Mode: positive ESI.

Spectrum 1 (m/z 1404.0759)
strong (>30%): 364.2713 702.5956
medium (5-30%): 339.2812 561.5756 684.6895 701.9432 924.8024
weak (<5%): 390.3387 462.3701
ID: Composition C78H153N2O14P2+; not identified further. This ion alone may not settle the call. Some main peaks are unassigned, so the spectrum may be mixed. Observed at 3463 s.

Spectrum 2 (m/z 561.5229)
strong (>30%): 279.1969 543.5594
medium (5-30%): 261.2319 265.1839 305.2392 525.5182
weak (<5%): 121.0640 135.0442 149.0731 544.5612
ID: Best ion formula, uncertain: C37H69O3+. This scan alone may not settle the call. Observed at 3464 s.

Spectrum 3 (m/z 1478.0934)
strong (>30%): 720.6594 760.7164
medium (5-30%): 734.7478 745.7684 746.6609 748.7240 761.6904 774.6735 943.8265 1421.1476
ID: Best ion formula, uncertain: C82H156N2NaO14P2+. This ion alone may not settle the call. Some main peaks are unassigned, so the spectrum may be mixed. Observed at 3464 s.

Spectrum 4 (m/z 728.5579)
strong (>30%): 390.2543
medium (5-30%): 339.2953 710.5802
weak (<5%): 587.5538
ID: Probably PE O-36:3, C41H78NO7P, as [M+H]+. This scan alone may not settle the call. Estimated probability 0.84. Observed at 3472 s.

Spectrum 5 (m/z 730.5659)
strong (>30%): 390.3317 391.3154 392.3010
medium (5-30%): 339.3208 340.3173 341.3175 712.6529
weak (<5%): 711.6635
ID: Best ion formula, uncertain: C41H79NO7P+. What was isolated is the M+2 isotope of that ion. Observed at 3481 s.

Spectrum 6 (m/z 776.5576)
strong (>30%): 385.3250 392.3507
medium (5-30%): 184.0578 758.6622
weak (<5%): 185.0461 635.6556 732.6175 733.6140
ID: A weak lead: PE 40:5, C45H80NO8P, [M+H-H2O]+. Estimated probability 0.58. Observed at 3486 s.
Assigned peaks: 392.3507 C25H46NO2+

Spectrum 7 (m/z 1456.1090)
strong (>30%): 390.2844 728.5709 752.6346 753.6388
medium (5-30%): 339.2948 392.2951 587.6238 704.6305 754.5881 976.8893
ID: Best ion formula, uncertain: C82H157N2O14P2+. This ion alone may not settle the call. Some main peaks are unassigned, so the spectrum may be mixed. Observed at 3487 s.

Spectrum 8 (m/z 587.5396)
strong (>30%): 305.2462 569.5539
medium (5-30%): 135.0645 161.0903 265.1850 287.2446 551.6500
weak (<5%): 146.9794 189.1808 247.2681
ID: Best ion formula, uncertain: C39H71O3+. This scan alone may not settle the call. Some main peaks are unassigned, so the spectrum may be mixed. Observed at 3487 s.

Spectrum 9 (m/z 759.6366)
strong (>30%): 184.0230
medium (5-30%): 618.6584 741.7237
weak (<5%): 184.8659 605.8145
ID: Best ion formula, uncertain: C43H88N2O6P+. This scan alone may not settle the call. Observed at 3490 s.

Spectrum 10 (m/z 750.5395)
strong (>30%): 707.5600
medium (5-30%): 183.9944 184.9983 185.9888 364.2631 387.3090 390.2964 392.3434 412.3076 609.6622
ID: Best ion formula, uncertain: C41H78NNaO7P+. This scan alone may not settle the call. Observed at 3495 s.

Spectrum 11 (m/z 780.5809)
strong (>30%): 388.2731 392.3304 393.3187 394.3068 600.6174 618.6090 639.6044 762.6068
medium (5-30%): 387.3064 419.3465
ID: Best ion formula, uncertain: C45H81NO7P+. What was isolated is the M+2 isotope of that ion. Estimated probability 0.66. Observed at 3501 s.

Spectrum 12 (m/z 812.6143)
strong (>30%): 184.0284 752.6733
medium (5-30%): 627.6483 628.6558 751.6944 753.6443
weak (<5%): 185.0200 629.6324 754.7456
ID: Best ion formula, uncertain: C46H87NO8P+. This scan alone may not settle the call. Observed at 3509 s.

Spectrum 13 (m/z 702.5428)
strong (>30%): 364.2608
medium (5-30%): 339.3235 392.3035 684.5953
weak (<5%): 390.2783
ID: Best ion formula, uncertain: C39H77NO7P+. Class: Glycerophospholipids. Estimated probability 0.85. Observed at 3513 s.
Assigned peaks: 364.2608 C18H39NO4P+

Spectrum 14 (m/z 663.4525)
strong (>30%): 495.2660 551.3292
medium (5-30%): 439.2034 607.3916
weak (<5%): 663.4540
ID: Likely Tris(2,4-di-tert-butylphenyl)phosphate, CC(C)(C)c1ccc(OP(=O)(Oc2ccc(C(C)(C)C)cc2C(C)(C)C)Oc2ccc(C(C)(C)C)cc2C(C)(C)C)c(C(C)(C)C)c1 or a close isomer (C42H63O4P, [M+H]+). Class: Organic phosphoric acids and derivatives. Estimated probability 0.75. Observed at 3515 s.
Structure candidates for C42H63O4P [M+H]+, most likely first: 40% Tris(2,4-di-tert-butylphenyl)phosphate, CC(C)(C)c1ccc(OP(=O)(Oc2ccc(C(C)(C)C)cc2C(C)(C)C)Oc2ccc(C(C)(C)C)cc2C(C)(C)C)c(C(C)(C)C)c1 | 4% tris(3,5-ditert-butylphenyl) phosphate, CC(C)(C)c1cc(OP(=O)(Oc2cc(C(C)(C)C)cc(C(C)(C)C)c2)Oc2cc(C(C)(C)C)cc(C(C)(C)C)c2)cc(C(C)(C)C)c1 | 56% something else
Assigned peaks: 439.2034 C26H32O4P+ | 495.2660 C30H40O4P+ | 551.3292 C34H48O4P+ | 607.3916 C38H56O4P+ loss of C4H8 | 663.4540 C42H64O4P+ precursor

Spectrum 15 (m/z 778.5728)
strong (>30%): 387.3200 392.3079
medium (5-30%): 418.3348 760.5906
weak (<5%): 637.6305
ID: Composition C45H81NO7P+; not identified further. Class: Glycerophospholipids. This scan alone may not settle the call. Estimated probability 0.98. Observed at 3519 s.

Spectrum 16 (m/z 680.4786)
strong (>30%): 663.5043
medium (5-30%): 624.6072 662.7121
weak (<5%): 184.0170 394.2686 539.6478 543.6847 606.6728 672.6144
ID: Best ion formula, uncertain: C42H67NO4P+. This ion alone may not settle the call. Some main peaks are unassigned, so the spectrum may be mixed. Observed at 3519 s.

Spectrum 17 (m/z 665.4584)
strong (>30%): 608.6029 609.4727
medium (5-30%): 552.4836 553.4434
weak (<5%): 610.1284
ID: Best ion formula, uncertain: C42H64O4P+. What was isolated is the M+2 isotope of that ion. Observed at 3519 s.

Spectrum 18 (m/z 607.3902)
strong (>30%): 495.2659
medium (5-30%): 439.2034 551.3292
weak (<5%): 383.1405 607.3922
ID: Ion C38H56O4P+, likely [M+H]+ of C38H55O4P; structure open. Class: Organic phosphoric acids and derivatives. Estimated probability 0.88. Observed at 3521 s.
Structure candidates for C38H55O4P [M+H]+, most likely first: 16% CC(C)(C)c1ccc(OP(=O)(Oc2ccc(C(C)(C)C)cc2C(C)(C)C)Oc2ccc(C(C)(C)C)cc2C(C)(C)C)cc1 (in silico) | 4% (2-tert-butylphenyl) bis(2,4-ditert-butylphenyl) phosphate, CC(C)(C)c1ccc(OP(=O)(Oc2ccccc2C(C)(C)C)Oc2ccc(C(C)(C)C)cc2C(C)(C)C)c(C(C)(C)C)c1 | 80% something else
Assigned peaks: 439.2034 C26H32O4P+ | 495.2659 C30H40O4P+ | 551.3292 C34H48O4P+ loss of C4H8 | 607.3922 C38H56O4P+ precursor

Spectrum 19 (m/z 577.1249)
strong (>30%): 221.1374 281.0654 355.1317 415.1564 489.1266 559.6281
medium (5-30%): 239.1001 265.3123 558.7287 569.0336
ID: Likely siloxane background ion. This scan alone may not settle the call. Estimated probability 0.93. Observed at 3523 s.

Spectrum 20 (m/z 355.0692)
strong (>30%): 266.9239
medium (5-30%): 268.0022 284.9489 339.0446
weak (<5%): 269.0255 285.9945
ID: Likely siloxane background ion. This scan alone may not settle the call. Estimated probability 0.93. Observed at 3523 s.

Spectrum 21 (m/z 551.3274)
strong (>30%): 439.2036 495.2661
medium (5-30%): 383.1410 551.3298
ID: Ion C34H48O4P+, likely [M+H]+ of C34H47O4P; structure open. Estimated probability 0.75. Observed at 3524 s.
Structure candidates for C34H47O4P [M+H]+, most likely first: 28% bis(2,4-ditert-butylphenyl) phenyl phosphate, CC(C)(C)c1ccc(OP(=O)(Oc2ccccc2)Oc2ccc(C(C)(C)C)cc2C(C)(C)C)c(C(C)(C)C)c1 | 3% CC(C)(C)c1ccc(OP(=O)(Oc2ccc(C(C)(C)C)cc2)Oc2ccc(C(C)(C)C)cc2C(C)(C)C)cc1 (in silico) | 69% something else
Assigned peaks: 383.1410 C22H24O4P+ | 439.2036 C26H32O4P+ | 495.2661 C30H40O4P+ loss of C4H8 | 551.3298 C34H48O4P+ precursor

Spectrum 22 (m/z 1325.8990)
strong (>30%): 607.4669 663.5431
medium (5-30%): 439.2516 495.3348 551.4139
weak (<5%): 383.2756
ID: Best ion formula, uncertain: C84H127O8P2+. This ion alone may not settle the call. Some main peaks are unassigned, so the spectrum may be mixed. Observed at 3526 s.

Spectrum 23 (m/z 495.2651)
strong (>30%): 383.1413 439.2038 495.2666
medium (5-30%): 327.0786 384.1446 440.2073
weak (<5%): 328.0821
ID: Tentatively tris(4-tert-butylphenyl) phosphate, CC(C)(C)c1ccc(OP(=O)(Oc2ccc(C(C)(C)C)cc2)Oc2ccc(C(C)(C)C)cc2)cc1 (C30H39O4P, [M+H]+). Class: Organic phosphoric acids and derivatives. Estimated probability 0.54. Observed at 3528 s.
Structure candidates for C30H39O4P [M+H]+, most likely first: 54% tris(4-tert-butylphenyl) phosphate, CC(C)(C)c1ccc(OP(=O)(Oc2ccc(C(C)(C)C)cc2)Oc2ccc(C(C)(C)C)cc2)cc1 | 9% Tris(tert-butylphenyl) phosphate, CC(C)(C)c1ccccc1OP(=O)(Oc1ccccc1C(C)(C)C)Oc1ccccc1C(C)(C)C | 6% tris[4-(2-methylpropyl)phenyl] phosphate, CC(C)Cc1ccc(OP(=O)(Oc2ccc(CC(C)C)cc2)Oc2ccc(CC(C)C)cc2)cc1 | 31% something else
Assigned peaks: 327.0786 C18H16O4P+ | 383.1413 C22H24O4P+ | 439.2038 C26H32O4P+ loss of C4H8 | 495.2666 C30H40O4P+ precursor

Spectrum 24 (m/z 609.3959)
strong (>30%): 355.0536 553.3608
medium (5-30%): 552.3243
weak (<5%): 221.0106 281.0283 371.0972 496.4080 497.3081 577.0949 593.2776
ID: Best ion formula, uncertain: C38H56O4P+. What was isolated is the M+2 isotope of that ion. Observed at 3532 s.

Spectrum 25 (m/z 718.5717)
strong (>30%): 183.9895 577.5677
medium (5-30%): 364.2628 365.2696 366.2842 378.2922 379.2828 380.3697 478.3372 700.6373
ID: Best ion formula, uncertain: C40H81NO7P+. This scan alone may not settle the call. Some main peaks are unassigned, so the spectrum may be mixed. Observed at 3538 s.

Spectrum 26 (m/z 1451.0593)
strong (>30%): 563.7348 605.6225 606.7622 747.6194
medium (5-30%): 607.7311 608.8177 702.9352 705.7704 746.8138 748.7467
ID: Best ion formula, uncertain: C79H154NO17P2+. This scan alone may not settle the call. Some main peaks are unassigned, so the spectrum may be mixed. Observed at 3539 s.

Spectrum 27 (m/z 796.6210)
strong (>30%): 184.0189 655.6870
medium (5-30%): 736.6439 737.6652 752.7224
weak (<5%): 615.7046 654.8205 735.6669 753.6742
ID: Best ion formula, uncertain: C46H87NO7P+. This scan alone may not settle the call. Some main peaks are unassigned, so the spectrum may be mixed. Observed at 3541 s.

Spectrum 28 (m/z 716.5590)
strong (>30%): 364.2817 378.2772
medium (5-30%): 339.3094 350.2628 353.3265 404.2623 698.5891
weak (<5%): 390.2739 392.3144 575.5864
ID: Composition C40H79NO7P+; not identified further. This scan alone may not settle the call. Observed at 3541 s.

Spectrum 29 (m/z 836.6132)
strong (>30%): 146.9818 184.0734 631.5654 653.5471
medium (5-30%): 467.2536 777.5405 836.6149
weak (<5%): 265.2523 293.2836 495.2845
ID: Ion C46H88NNaO8P+, likely [M+Na]+ of C46H88NO8P; structure open. Class: Glycerophospholipids. This scan alone may not settle the call. Estimated probability 0.81. Observed at 3548 s.
Assigned peaks: 146.9818 C2H5NaO4P+ | 467.2536 C23H41NaO6P+ | 777.5405 C43H79NaO8P+ loss of C3H9N | 836.6149 C46H88NNaO8P+ precursor

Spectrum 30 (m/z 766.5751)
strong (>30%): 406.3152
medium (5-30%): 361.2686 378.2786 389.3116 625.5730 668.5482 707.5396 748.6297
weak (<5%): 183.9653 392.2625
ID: Composition C44H81NO7P+; not identified further. Observed at 3550 s.

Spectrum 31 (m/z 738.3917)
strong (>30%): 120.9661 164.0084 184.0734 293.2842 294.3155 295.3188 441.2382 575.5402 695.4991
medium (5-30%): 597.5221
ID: Unassigned. Observed at 3561 s.

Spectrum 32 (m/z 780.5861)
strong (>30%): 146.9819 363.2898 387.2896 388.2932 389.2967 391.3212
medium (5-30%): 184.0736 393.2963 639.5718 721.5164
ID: Best ion formula, uncertain: C45H83NO7P+. This scan alone may not settle the call. Estimated probability 0.65. Observed at 3566 s.
Assigned peaks: 184.0736 C5H15NO4P+ | 363.2898 C23H39O3+ | 387.2896 C25H39O3+ | 391.3212 C25H43O3+ | 639.5718 C43H75O3+ | 721.5164 C42H74O7P+ loss of C3H9N

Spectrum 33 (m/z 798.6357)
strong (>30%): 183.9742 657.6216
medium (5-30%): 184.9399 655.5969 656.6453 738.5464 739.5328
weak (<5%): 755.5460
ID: Best ion formula, uncertain: C46H89NO7P+. This scan alone may not settle the call. Observed at 3572 s.

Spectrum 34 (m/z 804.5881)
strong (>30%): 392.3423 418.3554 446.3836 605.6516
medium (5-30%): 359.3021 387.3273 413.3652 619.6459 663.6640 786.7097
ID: Composition C47H83NO7P+; not identified further. This scan alone may not settle the call. Observed at 3575 s.

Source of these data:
Sample origin: Homo sapiens
MS platform: LTQ Orbitrap Velos
Study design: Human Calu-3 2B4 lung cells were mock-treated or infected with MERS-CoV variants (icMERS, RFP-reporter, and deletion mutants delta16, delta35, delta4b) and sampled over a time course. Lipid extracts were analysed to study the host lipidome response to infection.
Method: lipidomics, positive mode
Treatment: MERS-CoV expressing RFP infection
Material: Calu-3 2B4 cells
Time: 0 hours
Dataset: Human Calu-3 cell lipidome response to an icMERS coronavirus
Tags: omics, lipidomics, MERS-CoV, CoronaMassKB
